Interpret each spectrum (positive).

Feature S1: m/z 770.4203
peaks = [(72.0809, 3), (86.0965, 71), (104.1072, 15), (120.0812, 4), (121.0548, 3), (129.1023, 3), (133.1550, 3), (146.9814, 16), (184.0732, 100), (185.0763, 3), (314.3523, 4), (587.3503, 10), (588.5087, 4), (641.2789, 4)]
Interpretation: Fragments with one fitting formula: 104.1072 C5H14NO+, 86.0965 C5H12N+. No formula scored well. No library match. It comes off at 6.4 min.

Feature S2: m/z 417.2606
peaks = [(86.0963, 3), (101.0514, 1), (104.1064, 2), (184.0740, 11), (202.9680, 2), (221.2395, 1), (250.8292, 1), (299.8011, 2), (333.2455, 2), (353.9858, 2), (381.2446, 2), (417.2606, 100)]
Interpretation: Fragments with one fitting formula: 104.1064 C5H14NO+, 86.0963 C5H12N+. Often a marker: 104.1064 (choline); isomers are possible. No formula scored well. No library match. It comes off at 6.4 min.

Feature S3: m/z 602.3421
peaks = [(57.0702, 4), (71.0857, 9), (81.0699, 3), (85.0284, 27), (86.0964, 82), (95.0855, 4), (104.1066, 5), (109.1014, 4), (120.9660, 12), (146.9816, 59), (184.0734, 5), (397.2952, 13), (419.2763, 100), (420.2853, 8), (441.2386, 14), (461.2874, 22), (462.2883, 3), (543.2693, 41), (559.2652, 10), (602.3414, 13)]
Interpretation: Tentatively the lipid PC 20:1;O (C28H54NO9P, [M+Na]+). (p = 0.68). It comes off at 6.5 min.
Peak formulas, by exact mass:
602.3414 = C28H54NNaO9P+ precursor
543.2693 = C25H45NaO9P+ (loss of C3H9N)
441.2386 = C21H39NaO6P+
419.2763 = C23H40NaO5+
397.2952 = C23H41O5+
146.9816 = C2H5NaO4P+
104.1066 = C5H14NO+
95.0855 = C7H11+
86.0964 = C5H12N+
85.0284 = C4H5O2+
71.0857 = C5H11+

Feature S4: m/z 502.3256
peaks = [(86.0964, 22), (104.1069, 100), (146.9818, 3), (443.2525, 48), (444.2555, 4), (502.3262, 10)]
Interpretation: C24H50NNaO6P+; most likely C24H50NO6P as [M+Na]+. No structure assigned. Likely class: Glycerophospholipids. (p = 1.00). It comes off at 6.4 min.
Peak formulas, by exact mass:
502.3262 = C24H50NNaO6P+ precursor
443.2525 = C21H41NaO6P+ (loss of C3H9N)
104.1069 = C5H14NO+
86.0964 = C5H12N+

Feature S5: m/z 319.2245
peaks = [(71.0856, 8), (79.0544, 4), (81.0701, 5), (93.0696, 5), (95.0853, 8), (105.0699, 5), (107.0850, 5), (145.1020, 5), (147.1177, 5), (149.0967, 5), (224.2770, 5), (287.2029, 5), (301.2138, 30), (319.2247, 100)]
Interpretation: C18H32NaO3+; most likely C18H32O3 as [M+Na]+. No structure assigned. A better scan would help confirm this. (p = 0.73). It comes off at 6.4 min.
Peak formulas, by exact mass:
319.2247 = C18H32NaO3+ precursor
301.2138 = C18H30NaO2+ (loss of H2O)
149.0967 = C10H13O+
145.1020 = C11H13+
107.0850 = C8H11+
105.0699 = C8H9+
95.0853 = C7H11+
93.0696 = C7H9+
81.0701 = C6H9+
79.0544 = C6H7+
71.0856 = C5H11+

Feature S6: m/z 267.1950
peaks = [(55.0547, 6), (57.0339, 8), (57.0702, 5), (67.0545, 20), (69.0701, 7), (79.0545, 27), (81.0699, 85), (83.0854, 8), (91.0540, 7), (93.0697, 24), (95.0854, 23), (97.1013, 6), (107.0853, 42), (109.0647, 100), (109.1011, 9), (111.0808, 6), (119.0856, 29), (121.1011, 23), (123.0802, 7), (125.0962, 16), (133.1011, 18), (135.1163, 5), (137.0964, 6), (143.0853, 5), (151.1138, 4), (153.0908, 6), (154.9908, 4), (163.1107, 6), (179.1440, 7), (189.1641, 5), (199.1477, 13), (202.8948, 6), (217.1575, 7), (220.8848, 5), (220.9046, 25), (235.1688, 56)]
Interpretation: Tentatively the lipid FA 15:3;O methyl ester (C16H26O3, [M+H]+). (p = 0.57). It comes off at 6.5 min.
Peak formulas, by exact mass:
235.1688 = C15H23O2+ (loss of CH4O)
217.1575 = C15H21O+ (loss of CH6O2)
199.1477 = C15H19+ (loss of CH8O3)
189.1641 = C14H21+ (loss of C2H6O3)
163.1107 = C11H15O+
153.0908 = C9H13O2+
143.0853 = C11H11+
137.0964 = C9H13O+
135.1163 = C10H15+
133.1011 = C10H13+
125.0962 = C8H13O+
123.0802 = C8H11O+
121.1011 = C9H13+
119.0856 = C9H11+
111.0808 = C7H11O+
109.1011 = C8H13+
109.0647 = C7H9O+
107.0853 = C8H11+
97.1013 = C7H13+
95.0854 = C7H11+
93.0697 = C7H9+
91.0540 = C7H7+
83.0854 = C6H11+
81.0699 = C6H9+
79.0545 = C6H7+
69.0701 = C5H9+
67.0545 = C5H7+
57.0702 = C4H9+
57.0339 = C3H5O+
55.0547 = C4H7+

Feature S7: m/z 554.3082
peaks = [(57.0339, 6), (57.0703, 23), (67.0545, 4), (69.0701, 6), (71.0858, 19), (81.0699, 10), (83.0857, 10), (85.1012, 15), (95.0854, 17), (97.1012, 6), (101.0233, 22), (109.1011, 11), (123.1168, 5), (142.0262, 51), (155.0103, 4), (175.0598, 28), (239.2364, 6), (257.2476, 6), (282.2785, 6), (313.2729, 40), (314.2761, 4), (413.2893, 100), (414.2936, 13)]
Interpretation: Likely the lipid PE 20:1;O2 (C25H48NO10P, [M+H]+). (p = 0.83). It comes off at 6.4 min.
Peak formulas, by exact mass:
413.2893 = C23H41O6+
313.2729 = C19H37O3+
282.2785 = C18H36NO+
257.2476 = C16H33O2+
239.2364 = C16H31O+
175.0598 = C7H11O5+
142.0262 = C2H9NO4P+
123.1168 = C9H15+
109.1011 = C8H13+
101.0233 = C4H5O3+
97.1012 = C7H13+
95.0854 = C7H11+
85.1012 = C6H13+
83.0857 = C6H11+
81.0699 = C6H9+
71.0858 = C5H11+
69.0701 = C5H9+
57.0703 = C4H9+
57.0339 = C3H5O+

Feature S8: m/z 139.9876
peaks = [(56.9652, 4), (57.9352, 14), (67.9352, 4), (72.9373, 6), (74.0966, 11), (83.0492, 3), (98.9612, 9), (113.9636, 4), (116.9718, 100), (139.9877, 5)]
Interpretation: Reads as inorganic or metal-containing ion. (p = 0.80). It comes off at 6.4 min.

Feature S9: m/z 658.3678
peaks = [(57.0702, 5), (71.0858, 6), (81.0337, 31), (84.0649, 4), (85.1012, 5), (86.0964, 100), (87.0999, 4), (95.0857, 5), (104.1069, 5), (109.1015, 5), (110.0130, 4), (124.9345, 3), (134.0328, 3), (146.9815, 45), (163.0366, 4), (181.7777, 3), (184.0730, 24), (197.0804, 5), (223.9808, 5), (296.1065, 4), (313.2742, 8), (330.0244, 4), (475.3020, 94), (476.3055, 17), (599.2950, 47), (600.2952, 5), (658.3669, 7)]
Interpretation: Best ion formula, uncertain: C31H58NNaO10P+. It comes off at 6.5 min.
Peak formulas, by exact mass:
658.3669 = C31H58NNaO10P+ precursor
599.2950 = C28H49NaO10P+ (loss of C3H9N)
313.2742 = C19H37O3+
197.0804 = C10H13O4+
163.0366 = C7H8NaO3+
146.9815 = C2H5NaO4P+
109.1015 = C8H13+
104.1069 = C5H14NO+
95.0857 = C7H11+
86.0964 = C5H12N+
85.1012 = C6H13+
81.0337 = C5H5O+
71.0858 = C5H11+
57.0702 = C4H9+

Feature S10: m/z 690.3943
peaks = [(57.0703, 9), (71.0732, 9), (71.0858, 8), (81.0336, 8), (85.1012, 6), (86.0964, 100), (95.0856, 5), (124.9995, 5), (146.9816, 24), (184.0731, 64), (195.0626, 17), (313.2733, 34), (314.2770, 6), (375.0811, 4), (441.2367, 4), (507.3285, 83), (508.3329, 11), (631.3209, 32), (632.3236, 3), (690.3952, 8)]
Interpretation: Tentatively the lipid PC 24:1;O3 (C32H62NO11P, [M+Na]+). (p = 0.65). It comes off at 6.5 min.
Peak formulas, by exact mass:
690.3952 = C32H62NNaO11P+ precursor
631.3209 = C29H53NaO11P+ (loss of C3H9N)
507.3285 = C27H48NaO7+
441.2367 = C21H39NaO6P+
313.2733 = C19H37O3+
195.0626 = C8H12NaO4+
146.9816 = C2H5NaO4P+
95.0856 = C7H11+
86.0964 = C5H12N+
85.1012 = C6H13+
81.0336 = C5H5O+
71.0858 = C5H11+
57.0703 = C4H9+

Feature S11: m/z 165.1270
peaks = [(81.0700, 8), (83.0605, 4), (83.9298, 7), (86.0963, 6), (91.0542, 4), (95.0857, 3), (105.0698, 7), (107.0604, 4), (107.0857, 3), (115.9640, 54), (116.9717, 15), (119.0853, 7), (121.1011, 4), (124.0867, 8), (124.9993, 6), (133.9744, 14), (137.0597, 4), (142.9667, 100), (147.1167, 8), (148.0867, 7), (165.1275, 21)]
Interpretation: Best ion formula, uncertain: C11H17O+. Much of the strong signal is not assigned to this ion. It comes off at 6.4 min.

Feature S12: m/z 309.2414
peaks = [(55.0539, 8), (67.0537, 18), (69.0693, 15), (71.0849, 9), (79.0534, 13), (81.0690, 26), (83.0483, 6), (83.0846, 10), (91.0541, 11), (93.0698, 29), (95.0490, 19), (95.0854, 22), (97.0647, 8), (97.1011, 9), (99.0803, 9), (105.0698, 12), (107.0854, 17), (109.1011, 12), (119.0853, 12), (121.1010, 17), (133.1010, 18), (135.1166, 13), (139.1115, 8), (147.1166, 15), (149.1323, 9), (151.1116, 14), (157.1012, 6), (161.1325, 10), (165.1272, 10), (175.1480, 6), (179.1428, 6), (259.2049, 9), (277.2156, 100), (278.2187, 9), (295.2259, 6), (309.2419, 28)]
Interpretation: Likely the lipid FA 18:3;O methyl ester (C19H32O3, [M+H]+). (p = 0.73). It comes off at 6.5 min.
Peak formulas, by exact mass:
309.2419 = C19H33O3+ precursor
295.2259 = C18H31O3+ (loss of CH2)
277.2156 = C18H29O2+ (loss of CH4O)
259.2049 = C18H27O+ (loss of CH6O2)
179.1428 = C12H19O+
175.1480 = C13H19+
165.1272 = C11H17O+
161.1325 = C12H17+
157.1012 = C12H13+
151.1116 = C10H15O+
149.1323 = C11H17+
147.1166 = C11H15+
139.1115 = C9H15O+
135.1166 = C10H15+
133.1010 = C10H13+
121.1010 = C9H13+
119.0853 = C9H11+
109.1011 = C8H13+
107.0854 = C8H11+
105.0698 = C8H9+
99.0803 = C6H11O+
97.1011 = C7H13+
97.0647 = C6H9O+
95.0854 = C7H11+
95.0490 = C6H7O+
93.0698 = C7H9+
91.0541 = C7H7+
83.0846 = C6H11+
83.0483 = C5H7O+
81.0690 = C6H9+
79.0534 = C6H7+
71.0849 = C5H11+
69.0693 = C5H9+
67.0537 = C5H7+
55.0539 = C4H7+

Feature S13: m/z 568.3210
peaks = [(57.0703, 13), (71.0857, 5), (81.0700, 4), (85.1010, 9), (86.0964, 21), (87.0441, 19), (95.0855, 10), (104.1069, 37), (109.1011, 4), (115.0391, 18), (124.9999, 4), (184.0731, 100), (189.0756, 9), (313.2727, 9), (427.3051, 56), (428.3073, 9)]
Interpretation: Best ion formula, uncertain: C26H51NO10P+. Likely class: Glycerophospholipids. A better scan would help confirm this. (p = 0.85). It comes off at 6.4 min.
Peak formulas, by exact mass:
427.3051 = C24H43O6+
313.2727 = C19H37O3+
189.0756 = C8H13O5+
184.0731 = C5H15NO4P+
115.0391 = C5H7O3+
109.1011 = C8H13+
104.1069 = C5H14NO+
95.0855 = C7H11+
87.0441 = C4H7O2+
86.0964 = C5H12N+
85.1010 = C6H13+
81.0700 = C6H9+
71.0857 = C5H11+
57.0703 = C4H9+

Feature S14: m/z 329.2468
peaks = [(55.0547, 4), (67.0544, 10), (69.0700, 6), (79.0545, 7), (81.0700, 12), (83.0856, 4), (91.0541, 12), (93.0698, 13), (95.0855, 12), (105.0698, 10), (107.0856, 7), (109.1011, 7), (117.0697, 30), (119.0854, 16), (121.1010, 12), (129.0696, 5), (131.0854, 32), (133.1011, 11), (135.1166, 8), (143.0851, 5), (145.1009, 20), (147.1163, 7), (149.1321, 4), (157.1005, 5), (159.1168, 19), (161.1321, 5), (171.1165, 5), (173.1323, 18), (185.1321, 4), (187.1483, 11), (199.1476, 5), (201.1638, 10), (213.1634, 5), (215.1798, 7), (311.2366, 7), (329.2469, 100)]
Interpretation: Likely the lipid FA 22:5;O (C22H34O3, [M+H-H2O]+). (p = 0.84). It comes off at 6.5 min.
Peak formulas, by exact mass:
329.2469 = C22H33O2+ precursor
311.2366 = C22H31O+ (loss of H2O)
215.1798 = C16H23+
213.1634 = C16H21+
201.1638 = C15H21+
199.1476 = C15H19+
187.1483 = C14H19+
185.1321 = C14H17+
173.1323 = C13H17+
171.1165 = C13H15+
161.1321 = C12H17+
159.1168 = C12H15+
157.1005 = C12H13+
149.1321 = C11H17+
147.1163 = C11H15+
145.1009 = C11H13+
143.0851 = C11H11+
135.1166 = C10H15+
133.1011 = C10H13+
131.0854 = C10H11+
129.0696 = C10H9+
121.1010 = C9H13+
119.0854 = C9H11+
117.0697 = C9H9+
109.1011 = C8H13+
107.0856 = C8H11+
105.0698 = C8H9+
95.0855 = C7H11+
93.0698 = C7H9+
91.0541 = C7H7+
83.0856 = C6H11+
81.0700 = C6H9+
79.0545 = C6H7+
69.0700 = C5H9+
67.0544 = C5H7+
55.0547 = C4H7+

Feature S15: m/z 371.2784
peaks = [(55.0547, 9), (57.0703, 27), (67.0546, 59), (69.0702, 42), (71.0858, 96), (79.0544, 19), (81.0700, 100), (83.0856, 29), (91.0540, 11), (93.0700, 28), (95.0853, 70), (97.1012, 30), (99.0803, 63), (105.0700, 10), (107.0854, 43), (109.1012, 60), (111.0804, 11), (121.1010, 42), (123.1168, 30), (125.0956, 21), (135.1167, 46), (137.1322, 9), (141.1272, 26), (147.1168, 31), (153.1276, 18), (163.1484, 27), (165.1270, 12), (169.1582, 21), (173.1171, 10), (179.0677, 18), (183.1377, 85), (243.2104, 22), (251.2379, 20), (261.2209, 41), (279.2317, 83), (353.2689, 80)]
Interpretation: Tentatively the lipid MG 18:2;O (C21H38O5, [M+H]+). (p = 0.54). It comes off at 6.4 min.
Peak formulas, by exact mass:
353.2689 = C21H37O4+ (loss of H2O)
279.2317 = C18H31O2+ (loss of C3H8O3)
261.2209 = C18H29O+
243.2104 = C18H27+
183.1377 = C11H19O2+
173.1171 = C9H17O3+
169.1582 = C11H21O+
165.1270 = C11H17O+
163.1484 = C12H19+
153.1276 = C10H17O+
147.1168 = C11H15+
141.1272 = C9H17O+
137.1322 = C10H17+
135.1167 = C10H15+
125.0956 = C8H13O+
123.1168 = C9H15+
121.1010 = C9H13+
111.0804 = C7H11O+
109.1012 = C8H13+
107.0854 = C8H11+
105.0700 = C8H9+
99.0803 = C6H11O+
97.1012 = C7H13+
95.0853 = C7H11+
93.0700 = C7H9+
91.0540 = C7H7+
83.0856 = C6H11+
81.0700 = C6H9+
79.0544 = C6H7+
71.0858 = C5H11+
69.0702 = C5H9+
67.0546 = C5H7+
57.0703 = C4H9+
55.0547 = C4H7+

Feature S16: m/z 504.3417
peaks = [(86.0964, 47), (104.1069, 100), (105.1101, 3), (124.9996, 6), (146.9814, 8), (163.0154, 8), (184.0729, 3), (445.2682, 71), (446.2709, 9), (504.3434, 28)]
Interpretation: Tentatively the lipid LPC O-16:0 (C24H52NO6P, [M+Na]+). (p = 0.64). It comes off at 6.4 min.
Peak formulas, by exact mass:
504.3434 = C24H52NNaO6P+ precursor
445.2682 = C21H43NaO6P+ (loss of C3H9N)
146.9814 = C2H5NaO4P+
104.1069 = C5H14NO+
86.0964 = C5H12N+

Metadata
Sample origin: Mus musculus
Instrument: Q Exactive
Preparation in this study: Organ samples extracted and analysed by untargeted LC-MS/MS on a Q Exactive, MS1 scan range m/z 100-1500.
Sample: sex: female
Data set: ABX 3D Mouse Plates 22-28
Accession: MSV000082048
